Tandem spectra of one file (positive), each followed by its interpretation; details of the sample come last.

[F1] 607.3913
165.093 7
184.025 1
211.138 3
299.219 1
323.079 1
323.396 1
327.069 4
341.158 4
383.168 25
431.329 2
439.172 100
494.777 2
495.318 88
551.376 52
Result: Best ion formula, uncertain: C38H56O4P+. This scan alone may not settle the call. Much of the strong signal is not assigned to this ion. tR 1237 s.

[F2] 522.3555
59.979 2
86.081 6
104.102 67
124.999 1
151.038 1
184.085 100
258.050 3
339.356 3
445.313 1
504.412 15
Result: Best ion formula, uncertain: C26H53NO7P+. Confidence 0.78. tR 1237 s.

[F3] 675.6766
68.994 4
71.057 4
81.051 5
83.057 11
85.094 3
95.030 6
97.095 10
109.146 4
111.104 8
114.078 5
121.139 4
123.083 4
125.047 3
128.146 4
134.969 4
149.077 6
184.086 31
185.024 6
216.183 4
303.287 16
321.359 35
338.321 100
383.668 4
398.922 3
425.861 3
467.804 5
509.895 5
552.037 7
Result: Ion formula C44H87N2O2+; adduct and structure open. This scan alone may not settle the call. tR 1237 s.

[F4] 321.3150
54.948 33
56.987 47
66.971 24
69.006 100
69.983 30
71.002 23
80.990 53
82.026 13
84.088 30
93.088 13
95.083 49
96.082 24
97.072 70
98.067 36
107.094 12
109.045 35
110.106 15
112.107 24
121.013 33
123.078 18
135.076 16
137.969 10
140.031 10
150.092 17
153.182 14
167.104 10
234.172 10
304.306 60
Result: Ion formula C22H41O+; adduct and structure open. This scan alone may not settle the call. Much of the strong signal is not assigned to this ion. tR 1237 s.

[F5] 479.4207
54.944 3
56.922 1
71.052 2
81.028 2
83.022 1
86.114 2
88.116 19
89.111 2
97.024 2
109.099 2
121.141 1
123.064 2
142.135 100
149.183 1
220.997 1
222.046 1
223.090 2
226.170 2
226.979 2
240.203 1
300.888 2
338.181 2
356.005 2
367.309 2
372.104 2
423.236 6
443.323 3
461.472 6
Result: [M+NH4]+ of C29H51NO3; a weak lead is CC(C)CCNC(=O)CCC(C)C1CCC2C3C(O)CC4CC(O)CCC4(C)C3CCC12C or something close to it. Confidence 0.54. tR 1237 s.
Structure candidates for C29H51NO3 [M+NH4]+, most likely first: CC(C)CCNC(=O)CCC(C)C1CCC2C3C(O)CC4CC(O)CCC4(C)C3CCC12C, p=0.15; not listed, p=0.85

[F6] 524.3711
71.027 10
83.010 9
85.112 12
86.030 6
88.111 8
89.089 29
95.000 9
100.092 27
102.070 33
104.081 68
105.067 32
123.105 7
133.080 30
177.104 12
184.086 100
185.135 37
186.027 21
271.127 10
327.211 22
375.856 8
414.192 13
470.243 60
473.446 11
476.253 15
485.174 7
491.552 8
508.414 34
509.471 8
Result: Best ion formula, uncertain: C26H55NO7P+. This scan alone may not settle the call. Much of the strong signal is not assigned to this ion. tR 1238 s.

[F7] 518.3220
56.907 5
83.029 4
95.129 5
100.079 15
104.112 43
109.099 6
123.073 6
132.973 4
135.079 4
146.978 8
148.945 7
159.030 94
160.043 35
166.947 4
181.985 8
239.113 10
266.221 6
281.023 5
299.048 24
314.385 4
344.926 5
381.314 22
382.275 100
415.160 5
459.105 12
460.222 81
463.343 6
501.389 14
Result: Best ion formula, uncertain: C24H50NNaO7P+. This scan alone may not settle the call. tR 1238 s.

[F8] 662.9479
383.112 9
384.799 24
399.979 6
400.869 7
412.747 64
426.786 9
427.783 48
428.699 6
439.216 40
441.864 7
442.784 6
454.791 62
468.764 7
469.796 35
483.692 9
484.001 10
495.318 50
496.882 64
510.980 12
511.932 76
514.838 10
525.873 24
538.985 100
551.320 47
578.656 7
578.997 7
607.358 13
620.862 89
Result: Reads as inorganic or metal-containing ion. Confidence 0.65. tR 1238 s.

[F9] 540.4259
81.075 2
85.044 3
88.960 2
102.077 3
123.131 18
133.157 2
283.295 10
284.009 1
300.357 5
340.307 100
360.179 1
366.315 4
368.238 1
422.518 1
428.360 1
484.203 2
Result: Ion formula C31H58NO6+; adduct and structure open. This scan alone may not settle the call. tR 1238 s.

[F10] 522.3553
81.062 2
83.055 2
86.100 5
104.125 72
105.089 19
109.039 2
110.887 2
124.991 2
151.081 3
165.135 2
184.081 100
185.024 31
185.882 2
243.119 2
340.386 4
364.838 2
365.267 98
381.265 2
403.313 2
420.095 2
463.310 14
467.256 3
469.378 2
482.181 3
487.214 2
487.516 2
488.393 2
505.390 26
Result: Best ion formula, uncertain: C26H53NO7P+. tR 1238 s.

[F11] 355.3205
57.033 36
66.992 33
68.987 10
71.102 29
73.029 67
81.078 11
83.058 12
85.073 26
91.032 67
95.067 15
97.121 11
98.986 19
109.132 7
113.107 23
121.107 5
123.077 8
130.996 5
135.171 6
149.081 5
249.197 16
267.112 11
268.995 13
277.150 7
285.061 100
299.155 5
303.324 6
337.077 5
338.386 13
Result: Best ion formula, uncertain: C22H43O3+. Much of the strong signal is not assigned to this ion. tR 1238 s.

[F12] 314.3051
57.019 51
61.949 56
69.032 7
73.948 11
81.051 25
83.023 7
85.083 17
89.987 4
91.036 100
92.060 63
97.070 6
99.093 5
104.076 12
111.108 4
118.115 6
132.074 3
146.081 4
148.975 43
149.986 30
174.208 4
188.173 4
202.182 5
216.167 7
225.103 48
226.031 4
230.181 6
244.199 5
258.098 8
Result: Best ion formula, uncertain: C19H40NO2+. Much of the strong signal is not assigned to this ion. tR 1239 s.

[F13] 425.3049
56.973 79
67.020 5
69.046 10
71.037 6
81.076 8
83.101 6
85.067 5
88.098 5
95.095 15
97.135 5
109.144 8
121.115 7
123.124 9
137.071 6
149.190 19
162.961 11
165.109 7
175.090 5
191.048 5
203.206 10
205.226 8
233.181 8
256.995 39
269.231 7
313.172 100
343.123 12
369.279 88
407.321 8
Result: Best ion formula, uncertain: C28H41O3+. tR 1239 s.

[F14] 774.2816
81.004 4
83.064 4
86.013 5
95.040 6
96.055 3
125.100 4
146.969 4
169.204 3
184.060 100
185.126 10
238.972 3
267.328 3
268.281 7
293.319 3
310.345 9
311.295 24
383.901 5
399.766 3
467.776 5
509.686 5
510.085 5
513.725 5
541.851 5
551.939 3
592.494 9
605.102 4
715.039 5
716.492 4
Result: Best ion formula, uncertain: C34H48NO19+. Confidence 0.61. tR 1239 s.
Annotated peaks: 184.060: C8H10NO4+; 510.085: C21H20NO14+

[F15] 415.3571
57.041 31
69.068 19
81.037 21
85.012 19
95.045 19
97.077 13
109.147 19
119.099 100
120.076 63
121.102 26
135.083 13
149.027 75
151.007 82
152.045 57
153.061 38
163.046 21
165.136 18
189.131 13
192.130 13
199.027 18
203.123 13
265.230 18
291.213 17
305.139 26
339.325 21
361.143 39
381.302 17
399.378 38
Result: Ion formula C28H47O2+; adduct and structure open. This scan alone may not settle the call. Much of the strong signal is not assigned to this ion. tR 1239 s.

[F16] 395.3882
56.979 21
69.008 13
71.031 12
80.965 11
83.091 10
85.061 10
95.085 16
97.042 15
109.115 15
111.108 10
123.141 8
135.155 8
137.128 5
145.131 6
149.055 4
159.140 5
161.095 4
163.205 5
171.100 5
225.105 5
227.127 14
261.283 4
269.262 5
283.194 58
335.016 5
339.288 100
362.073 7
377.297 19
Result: No formula scored well. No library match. tR 1239 s.

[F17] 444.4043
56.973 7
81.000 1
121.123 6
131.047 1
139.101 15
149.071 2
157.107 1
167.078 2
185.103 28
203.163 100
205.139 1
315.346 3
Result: C26H54NO4+; most likely C26H50O4 as [M+NH4]+. No structure assigned. Class: Fatty Acyls. This scan alone may not settle the call. Confidence 0.87. tR 1240 s.
Annotated peaks: 203.163: C11H23O3+
Structure candidates for C26H50O4 [M+NH4]+, most likely first: bis (2ethylhexyl) sebacate, CCCCC(CC)COC(=O)CCCCCCCCC(=O)OCC(CC)CCCC, p=0.20; Dioctyl sebacate, CCCCCCCCOC(=O)CCCCCCCCC(=O)OCCCCCCCC, p=0.08; not listed, p=0.72

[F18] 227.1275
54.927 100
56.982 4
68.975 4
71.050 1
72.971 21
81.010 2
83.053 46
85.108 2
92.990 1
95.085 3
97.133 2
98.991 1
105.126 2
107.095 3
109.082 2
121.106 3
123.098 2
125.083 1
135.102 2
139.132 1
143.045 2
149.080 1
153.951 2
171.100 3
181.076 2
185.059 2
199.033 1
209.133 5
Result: Ion formula C12H19O4+; adduct and structure open. This scan alone may not settle the call. Much of the strong signal is not assigned to this ion. tR 1240 s.

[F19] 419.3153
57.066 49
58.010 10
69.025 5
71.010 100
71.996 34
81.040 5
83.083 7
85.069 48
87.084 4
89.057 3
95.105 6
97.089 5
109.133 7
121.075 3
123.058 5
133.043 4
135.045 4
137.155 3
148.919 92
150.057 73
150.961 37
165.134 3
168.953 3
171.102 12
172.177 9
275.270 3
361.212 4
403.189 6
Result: Ion formula C26H43O4+; adduct and structure open. This scan alone may not settle the call. Much of the strong signal is not assigned to this ion. tR 1240 s.

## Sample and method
Sample origin: Homo sapiens
Instrument: Orbitrap Eclipse
Material: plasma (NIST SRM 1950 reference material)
Method: MS/MS in quadrupole linear ion trap
Study: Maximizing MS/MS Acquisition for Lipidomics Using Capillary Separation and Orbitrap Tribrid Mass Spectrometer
Keywords: lipidomics, nanoLC, tribrid instrument
